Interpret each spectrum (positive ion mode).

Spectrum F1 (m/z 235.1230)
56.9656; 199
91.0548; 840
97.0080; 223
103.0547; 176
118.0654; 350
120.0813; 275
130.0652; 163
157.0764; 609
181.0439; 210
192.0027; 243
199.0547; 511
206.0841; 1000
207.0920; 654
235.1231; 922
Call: Best ion formula, uncertain: C16H15N2+. The spectrum may be mixed. It comes off at 293 s. Energy setting: 55.
Annotated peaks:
  91.0548 = C7H7+
  103.0547 = C8H7+
  118.0654 = C8H8N+
  120.0813 = C8H10N+
  130.0652 = C9H8N+
  157.0764 = C10H9N2+ (loss of C6H6)
  206.0841 = C14H10N2+•
  207.0920 = C14H11N2+ (loss of C2H4)
  235.1231 = C16H15N2+ precursor

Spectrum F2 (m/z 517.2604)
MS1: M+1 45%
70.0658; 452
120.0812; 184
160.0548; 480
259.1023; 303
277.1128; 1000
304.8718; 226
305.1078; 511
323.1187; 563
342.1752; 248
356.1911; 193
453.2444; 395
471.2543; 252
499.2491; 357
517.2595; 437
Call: Small ions: 120.0812 C8H10N+, 70.0658 C4H8N+. No confident formula. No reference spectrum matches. It comes off at 293 s. Energy setting: 55.

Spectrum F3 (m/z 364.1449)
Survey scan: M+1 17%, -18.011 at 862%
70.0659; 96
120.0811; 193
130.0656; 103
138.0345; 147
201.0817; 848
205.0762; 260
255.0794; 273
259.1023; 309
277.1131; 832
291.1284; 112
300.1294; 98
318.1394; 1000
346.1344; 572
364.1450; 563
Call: Neutral losses: H2O to 346.1344, CH2O2 to 318.1394. Small ions: 130.0656 C9H8N+, 120.0811 C8H10N+. No confident formula. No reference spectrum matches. It comes off at 294 s. Energy setting: 55.

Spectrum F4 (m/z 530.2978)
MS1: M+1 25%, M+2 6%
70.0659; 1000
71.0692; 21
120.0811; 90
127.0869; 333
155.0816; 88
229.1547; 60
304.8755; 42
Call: Tentatively CCC(C)C(NC(=O)C1CCCN1C(=O)C(Cc1ccccc1)NC(=O)C1CCCN1C(=O)CN)C(=O)O or a related isomer (C27H39N5O6, [M+H]+). Class: Polypeptides. It comes off at 294 s. Energy setting: 55.
Chance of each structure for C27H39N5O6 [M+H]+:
  0.26 CC(C)CC(NC(=O)C1CCCN1C(=O)C(Cc1ccccc1)NC(=O)C1CCCN1C(=O)CN)C(=O)O
  0.21 CCC(C)C(NC(=O)C1CCCN1C(=O)C(Cc1ccccc1)NC(=O)C1CCCN1C(=O)CN)C(=O)O
  0.53 something else
Annotated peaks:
  70.0659 = C4H8N+
  120.0811 = C8H10N+
  127.0869 = C6H11N2O+
  155.0816 = C7H11N2O2+
  229.1547 = C11H21N2O3+

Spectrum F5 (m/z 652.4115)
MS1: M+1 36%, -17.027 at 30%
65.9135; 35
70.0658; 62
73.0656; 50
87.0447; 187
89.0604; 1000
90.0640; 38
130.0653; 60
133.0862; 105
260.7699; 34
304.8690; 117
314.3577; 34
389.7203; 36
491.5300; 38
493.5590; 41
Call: [M+NH4]+ of C28H58O15, probably HO-PEG14-OH, OCCOCCOCCOCCOCCOCCOCCOCCOCCOCCOCCOCCOCCOCCO. Class: Organooxygen compounds. It comes off at 294 s. Energy setting: 55.
Chance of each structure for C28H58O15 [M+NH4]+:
  0.79 HO-PEG14-OH, OCCOCCOCCOCCOCCOCCOCCOCCOCCOCCOCCOCCOCCOCCO
  0.21 something else
Annotated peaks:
  73.0656 = C4H9O+
  87.0447 = C4H7O2+
  89.0604 = C4H9O2+
  133.0862 = C6H13O3+

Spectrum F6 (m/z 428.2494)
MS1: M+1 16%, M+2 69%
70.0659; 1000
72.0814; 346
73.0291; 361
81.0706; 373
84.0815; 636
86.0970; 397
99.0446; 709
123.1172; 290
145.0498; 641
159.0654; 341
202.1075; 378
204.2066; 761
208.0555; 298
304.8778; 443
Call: Small ions: 145.0498 C6H9O4+, 123.1172 C9H15+, 99.0446 C5H7O2+, 86.0970 C5H12N+, 84.0815 C5H10N+, 81.0706 C6H9+, 73.0291 C3H5O2+, 72.0814 C4H10N+. No confident formula. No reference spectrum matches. It comes off at 294 s. Energy setting: 55.

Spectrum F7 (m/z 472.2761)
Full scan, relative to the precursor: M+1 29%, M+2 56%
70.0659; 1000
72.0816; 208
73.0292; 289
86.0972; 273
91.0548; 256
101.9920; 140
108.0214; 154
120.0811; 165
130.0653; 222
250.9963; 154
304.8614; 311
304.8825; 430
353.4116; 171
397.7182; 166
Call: Best ion formula, uncertain: C21H38N5O7+. The call may need more than this one scan. It comes off at 295 s. Energy setting: 55.
Annotated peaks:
  70.0659 = C4H8N+
  72.0816 = C4H10N+
  73.0292 = C3H5O2+
  86.0972 = C5H12N+
  91.0548 = C7H7+
  108.0214 = C6H4O2+•
  120.0811 = C8H10N+
  130.0653 = C9H8N+

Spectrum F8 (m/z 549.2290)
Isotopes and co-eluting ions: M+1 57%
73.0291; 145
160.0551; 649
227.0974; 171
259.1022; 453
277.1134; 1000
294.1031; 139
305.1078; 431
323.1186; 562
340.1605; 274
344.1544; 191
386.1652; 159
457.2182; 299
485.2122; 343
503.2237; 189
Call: Small ions: 73.0291 C3H5O2+. No confident formula. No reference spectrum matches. It comes off at 296 s. Energy setting: 55.

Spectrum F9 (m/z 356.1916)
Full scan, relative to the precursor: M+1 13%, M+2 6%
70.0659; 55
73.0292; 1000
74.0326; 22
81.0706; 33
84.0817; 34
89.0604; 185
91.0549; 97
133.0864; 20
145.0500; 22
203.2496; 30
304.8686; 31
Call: Best ion formula, uncertain: C14H30NO9+. It comes off at 296 s. Energy setting: 55.
Chance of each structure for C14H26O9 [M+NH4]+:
  0.24 O=C(O)CCOCCOCCOCCOCCOCCC(=O)O
  0.11 O=C(O)CCC(=O)OCCOCCOCCOCCOCCO
  0.65 something else
Annotated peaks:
  73.0292 = C3H5O2+
  89.0604 = C4H9O2+
  91.0549 = C7H7+

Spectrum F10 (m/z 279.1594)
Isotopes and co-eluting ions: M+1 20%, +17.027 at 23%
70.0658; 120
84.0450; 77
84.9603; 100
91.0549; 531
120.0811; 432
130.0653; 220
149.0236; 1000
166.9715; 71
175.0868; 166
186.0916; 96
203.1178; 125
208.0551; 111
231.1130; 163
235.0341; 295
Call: Small ions: 149.0236 C8H5O3+, 130.0653 C9H8N+, 120.0811 C8H10N+, 91.0549 C7H7+, 84.0450 C4H6NO+, 70.0658 C4H8N+. No confident formula. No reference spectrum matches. It comes off at 297 s. Energy setting: 55.

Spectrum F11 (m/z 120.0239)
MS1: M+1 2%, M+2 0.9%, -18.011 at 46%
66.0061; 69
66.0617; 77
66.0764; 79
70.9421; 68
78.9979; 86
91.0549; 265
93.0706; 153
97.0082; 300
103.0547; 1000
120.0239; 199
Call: No confident formula. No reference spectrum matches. It comes off at 297 s. Energy setting: 55.

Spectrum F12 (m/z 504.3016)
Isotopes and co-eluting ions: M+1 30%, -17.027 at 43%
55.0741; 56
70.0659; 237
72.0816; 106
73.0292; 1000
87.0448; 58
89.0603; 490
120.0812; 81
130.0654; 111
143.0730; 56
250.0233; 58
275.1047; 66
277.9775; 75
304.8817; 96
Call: Small ions: 130.0654 C9H8N+, 120.0812 C8H10N+, 89.0603 C4H9O2+, 87.0448 C4H7O2+, 73.0292 C3H5O2+. No confident formula. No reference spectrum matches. It comes off at 297 s. Energy setting: 55.

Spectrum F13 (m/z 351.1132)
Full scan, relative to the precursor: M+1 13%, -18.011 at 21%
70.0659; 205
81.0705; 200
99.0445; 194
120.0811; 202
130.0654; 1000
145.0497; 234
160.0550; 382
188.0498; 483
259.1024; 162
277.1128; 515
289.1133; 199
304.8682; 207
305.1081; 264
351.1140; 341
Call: Neutral losses: CH2O2 to 305.1081, C2H2O3 to 277.1128. Small ions: 130.0654 C9H8N+, 120.0811 C8H10N+, 99.0445 C5H7O2+, 81.0705 C6H9+, 70.0659 C4H8N+. Tentative formulas, best first: C15H19N4O4S+ 0.10. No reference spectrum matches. It comes off at 298 s. Energy setting: 55.

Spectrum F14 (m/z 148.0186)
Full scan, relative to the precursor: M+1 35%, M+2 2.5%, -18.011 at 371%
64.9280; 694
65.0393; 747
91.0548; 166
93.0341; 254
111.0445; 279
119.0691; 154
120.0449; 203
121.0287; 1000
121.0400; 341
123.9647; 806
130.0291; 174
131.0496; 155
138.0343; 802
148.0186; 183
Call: No confident formula. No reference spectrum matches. It comes off at 299 s. Energy setting: 55.

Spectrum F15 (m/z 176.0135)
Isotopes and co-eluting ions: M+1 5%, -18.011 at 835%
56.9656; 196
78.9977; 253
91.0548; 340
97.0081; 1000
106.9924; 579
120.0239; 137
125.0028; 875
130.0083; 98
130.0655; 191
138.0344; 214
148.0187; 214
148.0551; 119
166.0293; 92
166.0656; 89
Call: Neutral losses: CO to 148.0187. No confident formula. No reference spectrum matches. It comes off at 299 s. Energy setting: 55.

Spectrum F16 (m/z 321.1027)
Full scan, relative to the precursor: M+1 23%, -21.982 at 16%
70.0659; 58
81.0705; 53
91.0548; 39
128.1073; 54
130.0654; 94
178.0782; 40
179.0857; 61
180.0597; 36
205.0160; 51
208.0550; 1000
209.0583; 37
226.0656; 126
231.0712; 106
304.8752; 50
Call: Small ions: 130.0654 C9H8N+, 128.1073 C7H14NO+, 81.0705 C6H9+, 70.0659 C4H8N+. No confident formula. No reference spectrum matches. It comes off at 301 s. Energy setting: 55.

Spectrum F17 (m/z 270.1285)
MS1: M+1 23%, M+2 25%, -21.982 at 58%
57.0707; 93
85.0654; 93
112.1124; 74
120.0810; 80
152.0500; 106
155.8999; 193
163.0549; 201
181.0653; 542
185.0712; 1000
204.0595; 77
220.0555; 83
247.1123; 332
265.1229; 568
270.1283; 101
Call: Probably not a sample metabolite as such: calcium adduct ion, CaC14H20N3+. It comes off at 301 s. Energy setting: 55.

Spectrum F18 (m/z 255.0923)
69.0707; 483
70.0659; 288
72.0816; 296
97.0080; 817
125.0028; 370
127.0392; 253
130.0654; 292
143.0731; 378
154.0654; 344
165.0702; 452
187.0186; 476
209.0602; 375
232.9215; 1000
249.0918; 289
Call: Small ions: 130.0654 C9H8N+. No confident formula. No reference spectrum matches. It comes off at 303 s. Energy setting: 55.

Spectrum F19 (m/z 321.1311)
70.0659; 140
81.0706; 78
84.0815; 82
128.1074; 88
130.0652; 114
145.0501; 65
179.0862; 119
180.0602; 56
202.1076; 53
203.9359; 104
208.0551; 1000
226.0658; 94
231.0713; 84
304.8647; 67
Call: Small ions: 145.0501 C6H9O4+, 130.0652 C9H8N+, 128.1074 C7H14NO+, 84.0815 C5H10N+, 81.0706 C6H9+, 70.0659 C4H8N+. No confident formula. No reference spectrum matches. The spectrum may be mixed. It comes off at 303 s. Energy setting: 55.

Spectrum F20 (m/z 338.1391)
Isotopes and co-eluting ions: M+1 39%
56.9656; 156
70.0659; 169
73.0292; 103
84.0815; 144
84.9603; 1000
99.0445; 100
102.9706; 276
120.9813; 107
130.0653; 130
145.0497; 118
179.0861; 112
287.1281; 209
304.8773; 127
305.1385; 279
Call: Best ion formula, uncertain: C20H20NO4+. The call may need more than this one scan. Some main peaks are unassigned, so the spectrum may be mixed. It comes off at 304 s. Energy setting: 55.

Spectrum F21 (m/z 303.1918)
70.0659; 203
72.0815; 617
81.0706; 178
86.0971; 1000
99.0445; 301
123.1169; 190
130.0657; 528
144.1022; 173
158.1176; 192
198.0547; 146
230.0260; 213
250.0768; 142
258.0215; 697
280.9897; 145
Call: Small ions: 158.1176 C8H16NO2+, 144.1022 C7H14NO2+, 123.1169 C9H15+, 99.0445 C5H7O2+, 86.0971 C5H12N+, 81.0706 C6H9+, 72.0815 C4H10N+. No confident formula. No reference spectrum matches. The spectrum may be mixed. It comes off at 304 s. Energy setting: 55.

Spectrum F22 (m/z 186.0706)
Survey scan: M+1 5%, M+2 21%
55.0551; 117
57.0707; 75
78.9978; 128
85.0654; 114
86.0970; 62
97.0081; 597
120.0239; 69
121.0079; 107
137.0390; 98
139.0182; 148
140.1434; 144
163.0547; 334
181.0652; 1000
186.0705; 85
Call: Small ions: 86.0970 C5H12N+, 85.0654 C5H9O+. No confident formula. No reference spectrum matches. It comes off at 305 s. Energy setting: 55.

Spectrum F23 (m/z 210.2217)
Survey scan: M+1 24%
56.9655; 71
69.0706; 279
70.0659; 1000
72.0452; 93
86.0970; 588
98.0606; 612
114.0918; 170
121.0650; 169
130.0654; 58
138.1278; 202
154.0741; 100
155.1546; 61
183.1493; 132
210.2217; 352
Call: Likely formula C14H27N ([M+H]+, ion C14H28N+). It comes off at 305 s. Energy setting: 55.
Annotated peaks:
  69.0706 = C5H9+
  70.0659 = C4H8N+
  86.0970 = C5H12N+
  138.1278 = C9H16N+ (loss of C5H12)
  210.2217 = C14H28N+ precursor

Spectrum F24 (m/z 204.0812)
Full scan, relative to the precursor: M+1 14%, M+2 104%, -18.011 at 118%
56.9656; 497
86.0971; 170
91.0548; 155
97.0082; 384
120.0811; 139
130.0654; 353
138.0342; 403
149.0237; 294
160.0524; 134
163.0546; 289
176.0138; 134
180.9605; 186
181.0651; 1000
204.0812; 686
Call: Small ions: 86.0971 C5H12N+. No confident formula. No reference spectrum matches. It comes off at 305 s. Energy setting: 55.

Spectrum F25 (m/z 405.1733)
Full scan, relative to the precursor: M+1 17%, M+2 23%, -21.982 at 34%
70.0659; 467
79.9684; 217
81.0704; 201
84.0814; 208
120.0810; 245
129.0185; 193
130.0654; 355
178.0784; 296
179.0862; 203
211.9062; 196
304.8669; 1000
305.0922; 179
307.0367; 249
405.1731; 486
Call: Small ions: 130.0654 C9H8N+, 129.0185 C5H5O4+, 120.0810 C8H10N+, 84.0814 C5H10N+, 81.0704 C6H9+, 70.0659 C4H8N+. No confident formula. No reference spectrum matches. It comes off at 305 s. Energy setting: 55.

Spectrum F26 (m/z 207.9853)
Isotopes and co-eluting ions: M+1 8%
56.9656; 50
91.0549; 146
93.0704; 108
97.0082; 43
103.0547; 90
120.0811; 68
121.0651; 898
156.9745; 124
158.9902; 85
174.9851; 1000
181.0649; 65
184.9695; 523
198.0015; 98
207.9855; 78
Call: Likely inorganic or metal-containing ion. This scan alone may not settle the call. It comes off at 306 s. Energy setting: 55.

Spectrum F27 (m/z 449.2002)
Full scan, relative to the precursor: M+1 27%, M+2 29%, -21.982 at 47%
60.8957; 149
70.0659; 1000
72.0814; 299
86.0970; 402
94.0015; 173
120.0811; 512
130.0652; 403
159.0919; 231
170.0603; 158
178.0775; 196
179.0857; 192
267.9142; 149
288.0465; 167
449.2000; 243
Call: Small ions: 159.0919 C10H11N2+, 130.0652 C9H8N+, 120.0811 C8H10N+, 86.0970 C5H12N+, 72.0814 C4H10N+. No confident formula. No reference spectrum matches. It comes off at 306 s. Energy setting: 55.

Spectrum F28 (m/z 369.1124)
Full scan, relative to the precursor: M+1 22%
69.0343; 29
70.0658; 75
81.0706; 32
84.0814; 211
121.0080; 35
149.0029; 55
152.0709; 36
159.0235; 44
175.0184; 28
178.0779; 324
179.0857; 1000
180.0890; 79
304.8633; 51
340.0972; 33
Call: Small ions: 84.0814 C5H10N+, 70.0658 C4H8N+. No confident formula. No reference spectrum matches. It comes off at 307 s. Energy setting: 55.

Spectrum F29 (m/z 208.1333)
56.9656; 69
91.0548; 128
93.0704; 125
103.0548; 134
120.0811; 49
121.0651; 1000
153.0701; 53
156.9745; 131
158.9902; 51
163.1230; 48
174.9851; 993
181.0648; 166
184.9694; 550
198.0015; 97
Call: Best ion formula, uncertain: C12H18NO2+. Some main peaks are unassigned, so the spectrum may be mixed. The spectrum may be mixed. It comes off at 307 s. Energy setting: 55.

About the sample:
Organism: Bacteroides thetaiotaomicron
Acquired on: Thermo Q-Exactive HF
Material: microbial cells
Method: Fmoc-derivatization-LC-HRMS
Time: 24 h
Strain: ATCC 29148
Treatment: 13C-labelled inulin tracer
Sample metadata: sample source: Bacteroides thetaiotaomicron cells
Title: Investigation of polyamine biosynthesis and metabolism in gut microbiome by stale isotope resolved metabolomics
